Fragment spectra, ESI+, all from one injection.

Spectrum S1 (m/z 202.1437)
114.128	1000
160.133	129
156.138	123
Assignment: Likely N-Acetylaminooctanoic acid, CCCCCCC(NC(C)=O)C(=O)O (C10H19NO3, [M+H]+). Likely class: Carboxylic acids and derivatives. Estimated probability 0.73. Eluted at 232 s.
Peak assignments: 160.133 C8H18NO2+ (C2H2O lost); 156.138 C9H18NO+ (CH2O2 lost); 114.128 C7H16N+ (C3H4O3 lost)
Possible structures for C10H19NO3 [M+H]+ (probability): N-Acetylaminooctanoic acid, CCCCCCC(NC(C)=O)C(=O)O: 0.73; other: 0.27

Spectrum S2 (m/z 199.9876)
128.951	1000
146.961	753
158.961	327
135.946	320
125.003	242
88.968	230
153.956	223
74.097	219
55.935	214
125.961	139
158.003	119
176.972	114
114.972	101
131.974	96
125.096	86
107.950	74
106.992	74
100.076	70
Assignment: Likely inorganic or metal-containing ion. Estimated probability 0.80. Eluted at 233 s.

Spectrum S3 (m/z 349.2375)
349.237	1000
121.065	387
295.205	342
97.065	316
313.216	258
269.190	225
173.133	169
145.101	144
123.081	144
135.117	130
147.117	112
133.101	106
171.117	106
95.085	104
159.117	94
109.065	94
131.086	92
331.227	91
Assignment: [M+H]+ of C21H32O4; best candidate, uncertain: 20beta-dihydrocorticosterone, CC12CCC(=O)C=C1CCC1C2C(O)CC2(C)C(C(O)CO)CCC12. Estimated probability 0.53. Eluted at 237 s.
Peak assignments: 349.237 precursor; 331.227 C21H31O3+ (H2O lost); 313.216 C21H29O2+ (2 H2O lost); 295.205 C21H27O+ (3 H2O lost); 269.190 C19H25O+ (C2H8O3 lost); 173.133 C13H17+; 171.117 C13H15+; 159.117 C12H15+; 147.117 C11H15+; 145.101 C11H13+; 135.117 C10H15+; 133.101 C10H13+; 131.086 C10H11+; 123.081 C8H11O+; 121.065 C8H9O+; 109.065 C7H9O+; 97.065 C6H9O+; 95.085 C7H11+
Possible structures for C21H32O4 [M+H]+ (probability): 20beta-dihydrocorticosterone, CC12CCC(=O)C=C1CCC1C2C(O)CC2(C)C(C(O)CO)CCC12: 0.53; CC12CCC3C(CCC4=CC(=O)CC(O)C43C)C1CCC2C(O)CO: 0.05; other: 0.42

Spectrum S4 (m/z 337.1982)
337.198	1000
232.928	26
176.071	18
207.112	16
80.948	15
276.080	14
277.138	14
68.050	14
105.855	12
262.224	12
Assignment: Composition C17H30NaO5+; not identified further. This ion alone may not settle the call. Eluted at 233 s.

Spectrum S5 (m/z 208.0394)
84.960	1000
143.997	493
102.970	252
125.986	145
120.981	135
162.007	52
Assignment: Probably not a sample metabolite as such: calcium adduct ion, CaC7H10N3O2+. Estimated probability 0.80. Eluted at 236 s.

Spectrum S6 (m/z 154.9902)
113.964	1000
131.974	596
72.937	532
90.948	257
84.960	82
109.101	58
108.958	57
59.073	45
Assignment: Likely inorganic or metal-containing ion. Estimated probability 0.80. Eluted at 231 s.

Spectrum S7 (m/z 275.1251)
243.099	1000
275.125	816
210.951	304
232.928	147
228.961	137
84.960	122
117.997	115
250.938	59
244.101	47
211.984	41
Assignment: Tentative composition C14H20NaO4+. Estimated probability 0.76. Eluted at 229 s.
Peak assignments: 275.125 precursor; 243.099 C13H16NaO3+ (CH4O lost)

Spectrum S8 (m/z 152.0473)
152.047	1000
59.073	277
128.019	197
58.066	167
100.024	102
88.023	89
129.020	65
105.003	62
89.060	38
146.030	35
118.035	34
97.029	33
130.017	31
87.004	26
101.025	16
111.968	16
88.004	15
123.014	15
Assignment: Tentative composition C6H11KNO+. This ion alone may not settle the call. Eluted at 230 s.

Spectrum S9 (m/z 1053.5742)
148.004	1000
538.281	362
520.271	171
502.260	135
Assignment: Composition C52H90N2NaO14S2+; not identified further. This scan alone may not settle the call. Estimated probability 0.98. Eluted at 228 s.
Possible structures for C26H45NO7S [2M+Na]+ (probability): Taurocholic acid, CC(CCC(=O)NCCS(=O)(=O)O)C1CCC2C3C(O)CC4CC(O)CCC4(C)C3CC(O)C12C: 0.30; taurohyocholic acid, CC(CCC(=O)NCCS(=O)(=O)O)C1CCC2C3C(O)C(O)C4CC(O)CCC4(C)C3CCC12C: 0.05; CC(CCC(=O)NCCS(=O)(=O)O)C1CCC2C3(O)CCC4CC(O)CCC4(C)C3CC(O)C12C: 0.03; other: 0.62

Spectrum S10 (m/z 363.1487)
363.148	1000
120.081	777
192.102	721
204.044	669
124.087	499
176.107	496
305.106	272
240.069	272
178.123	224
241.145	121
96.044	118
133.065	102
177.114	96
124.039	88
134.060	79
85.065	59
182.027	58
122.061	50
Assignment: Likely formula C17H22N4O3S ([M+H]+, ion C17H23N4O3S+). Estimated probability 0.71. Eluted at 229 s.
Peak assignments: 363.148 precursor; 305.106 C14H17N4O2S+ (C3H6O lost); 241.145 C14H17N4+; 240.069 C11H14NO3S+; 192.102 C11H14NO2+; 182.027 C8H8NO2S+; 178.123 C11H16NO+; 176.107 C11H14NO+; 134.060 C8H8NO+; 133.065 C9H9O+; 124.087 C6H10N3+; 124.039 C6H6NO2+; 122.061 C7H8NO+; 120.081 C8H10N+; 96.044 C5H6NO+; 85.065 C5H9O+
Possible structures for C17H22N4O3S [M+H]+ (probability): CC(=O)CC(C)Nc1ccc(S(=O)(=O)Nc2nc(C)cc(C)n2)cc1 (in silico): 0.08; CCC(=O)C(C)Nc1ccc(S(=O)(=O)Nc2nc(C)cc(C)n2)cc1 (in silico): 0.03; other: 0.89

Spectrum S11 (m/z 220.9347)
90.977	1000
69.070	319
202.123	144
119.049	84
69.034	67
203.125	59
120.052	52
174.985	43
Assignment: Formula: undetermined. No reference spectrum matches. Eluted at 229 s.

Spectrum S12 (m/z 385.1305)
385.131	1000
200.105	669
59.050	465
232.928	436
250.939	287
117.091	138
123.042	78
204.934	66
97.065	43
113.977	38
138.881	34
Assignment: Tentative composition C17H22N4NaO3S+. This ion alone may not settle the call. Estimated probability 0.70. Eluted at 229 s.
Peak assignments: 385.131 precursor; 200.105 C11H15NNaO+; 123.042 C5H8NaO2+; 117.091 C6H13O2+; 97.065 C6H9O+; 59.050 C3H7O+

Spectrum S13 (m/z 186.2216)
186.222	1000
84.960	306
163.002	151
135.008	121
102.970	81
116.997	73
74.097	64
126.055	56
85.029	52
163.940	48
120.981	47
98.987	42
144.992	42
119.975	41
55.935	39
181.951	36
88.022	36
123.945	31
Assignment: Tentative composition C12H28N+. The call may need more than this one scan. Eluted at 232 s.

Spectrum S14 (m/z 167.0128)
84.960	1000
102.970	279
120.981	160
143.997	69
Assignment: Likely inorganic or metal-containing ion. Estimated probability 0.80. Eluted at 232 s.

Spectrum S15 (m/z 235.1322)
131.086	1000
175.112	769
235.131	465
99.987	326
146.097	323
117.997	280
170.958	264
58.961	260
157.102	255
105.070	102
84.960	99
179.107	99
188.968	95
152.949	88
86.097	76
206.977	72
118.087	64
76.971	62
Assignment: Composition C14H19O3+; not identified further. This scan alone may not settle the call. Estimated probability 0.97. Eluted at 235 s.
Peak assignments: 235.131 precursor; 179.107 C11H15O2+ (C3H4O lost); 175.112 C12H15O+ (C2H4O2 lost); 157.102 C12H13+ (C2H6O3 lost); 131.086 C10H11+; 105.070 C8H9+

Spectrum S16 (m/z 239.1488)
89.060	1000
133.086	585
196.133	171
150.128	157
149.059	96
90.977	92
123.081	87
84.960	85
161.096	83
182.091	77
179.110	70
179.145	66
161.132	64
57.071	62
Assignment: [M+H]+ of C10H22O6; best candidate, uncertain: pentaethylene glycol, OCCOCCOCCOCCOCCO. Estimated probability 0.60. Eluted at 236 s.
Peak assignments: 133.086 C6H13O3+; 123.081 C8H11O+; 89.060 C4H9O2+; 57.071 C4H9+
Possible structures for C10H22O6 [M+H]+ (probability): pentaethylene glycol, OCCOCCOCCOCCOCCO: 0.60; other: 0.40

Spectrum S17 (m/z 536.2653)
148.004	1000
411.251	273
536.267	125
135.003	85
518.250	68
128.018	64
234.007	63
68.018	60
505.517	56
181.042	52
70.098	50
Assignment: Likely formula C26H43NO7S ([M+Na]+, ion C26H43NNaO7S+). Likely class: Steroids and steroid derivatives. This ion alone may not settle the call. Estimated probability 0.86. Eluted at 232 s.
Peak assignments: 536.267 precursor; 411.251 C24H36NaO4+; 234.007 C7H8NO6S+

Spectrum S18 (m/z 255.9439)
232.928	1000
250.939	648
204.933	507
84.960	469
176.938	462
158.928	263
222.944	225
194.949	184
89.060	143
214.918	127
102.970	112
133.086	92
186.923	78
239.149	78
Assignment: Likely inorganic or metal-containing ion. Estimated probability 0.80. Eluted at 230 s.

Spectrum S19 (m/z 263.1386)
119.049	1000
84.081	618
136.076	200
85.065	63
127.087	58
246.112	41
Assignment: Tentative composition C14H19N2O3+. The call may need more than this one scan. Estimated probability 0.75. Eluted at 238 s.
Peak assignments: 246.112 C14H16NO3+ (NH3 lost); 136.076 C8H10NO+; 127.087 C6H11N2O+; 119.049 C8H7O+; 85.065 C5H9O+; 84.081 C5H10N+

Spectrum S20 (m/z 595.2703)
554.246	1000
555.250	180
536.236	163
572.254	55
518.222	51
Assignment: Tentative composition C26H47N2O9S2+. This ion alone may not settle the call. Estimated probability 0.68. Eluted at 227 s.
Peak assignments: 554.246 C24H44NO9S2+ (C2H3N lost); 536.236 C24H42NO8S2+ (C2H5NO lost)

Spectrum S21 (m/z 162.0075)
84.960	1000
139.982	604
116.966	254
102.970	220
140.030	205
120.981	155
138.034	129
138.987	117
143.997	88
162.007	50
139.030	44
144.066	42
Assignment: Likely inorganic or metal-containing ion. Estimated probability 0.80. Eluted at 233 s.

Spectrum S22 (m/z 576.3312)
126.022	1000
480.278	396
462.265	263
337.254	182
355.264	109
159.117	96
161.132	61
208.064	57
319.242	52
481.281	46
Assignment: Low-mass fragments fit 161.132 C12H17+, 159.117 C12H15+. Formula: undetermined. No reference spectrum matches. Eluted at 227 s.

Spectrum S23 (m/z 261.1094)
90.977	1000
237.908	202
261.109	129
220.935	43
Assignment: Likely inorganic or metal-containing ion. Estimated probability 0.80. Eluted at 234 s.

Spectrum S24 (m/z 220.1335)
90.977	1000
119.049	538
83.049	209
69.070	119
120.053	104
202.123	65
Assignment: Tentative composition C13H18NO2+. Much of the strong signal is not assigned to this ion. Eluted at 228 s.

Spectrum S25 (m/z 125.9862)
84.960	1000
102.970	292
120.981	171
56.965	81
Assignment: Probably not a sample metabolite as such: calcium adduct ion, CaC3H4NO2+. Estimated probability 0.65. Eluted at 228 s.
